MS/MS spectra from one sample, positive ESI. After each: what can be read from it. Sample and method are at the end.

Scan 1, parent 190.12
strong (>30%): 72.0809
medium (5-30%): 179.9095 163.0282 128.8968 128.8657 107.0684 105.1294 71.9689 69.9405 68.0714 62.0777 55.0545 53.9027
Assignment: Fragments with one fitting formula: 72.0809 C4H10N+, 55.0545 C4H7+. Elutes at 664 s.

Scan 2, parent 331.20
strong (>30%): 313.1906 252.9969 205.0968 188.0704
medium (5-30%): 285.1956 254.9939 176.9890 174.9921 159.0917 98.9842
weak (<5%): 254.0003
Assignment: Fragments with one fitting formula: 159.0917 C10H11N2+. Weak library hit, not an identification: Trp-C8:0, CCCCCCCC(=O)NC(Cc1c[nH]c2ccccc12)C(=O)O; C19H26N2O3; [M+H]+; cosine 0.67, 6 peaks. Elutes at 1062 s.

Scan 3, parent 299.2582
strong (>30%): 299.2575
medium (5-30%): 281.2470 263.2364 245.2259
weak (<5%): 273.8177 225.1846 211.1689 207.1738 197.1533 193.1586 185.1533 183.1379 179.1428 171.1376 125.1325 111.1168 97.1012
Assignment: Fragments with one fitting formula: 171.1376 C10H19O2+, 125.1325 C9H17+, 111.1168 C8H15+, 97.1012 C7H13+. Elutes at 1599 s.

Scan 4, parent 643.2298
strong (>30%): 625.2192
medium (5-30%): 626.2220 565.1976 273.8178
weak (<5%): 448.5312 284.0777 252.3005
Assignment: Unknown. Elutes at 2107 s.

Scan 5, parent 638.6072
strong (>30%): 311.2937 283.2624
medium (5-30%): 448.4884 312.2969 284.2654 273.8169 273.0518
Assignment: No annotation. Elutes at 2168 s.

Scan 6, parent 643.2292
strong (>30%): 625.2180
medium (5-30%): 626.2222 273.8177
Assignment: Unassigned. Elutes at 2193 s.

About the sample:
Organism listed for the study: Bacteria
Instrument: LTQ Orbitrap
Preparation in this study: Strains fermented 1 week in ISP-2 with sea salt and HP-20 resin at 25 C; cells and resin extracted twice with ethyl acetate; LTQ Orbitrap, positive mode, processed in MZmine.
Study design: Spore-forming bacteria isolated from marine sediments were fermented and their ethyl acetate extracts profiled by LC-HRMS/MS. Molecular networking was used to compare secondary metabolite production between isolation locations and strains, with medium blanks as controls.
Medium: ISP-2 broth with sea salt
Strain: isolate KP026
Material: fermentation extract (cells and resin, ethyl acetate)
Method: LTQ Orbitrap positive mode
Data set: Using molecular networking for microbial secondary metabolite bioprocessing
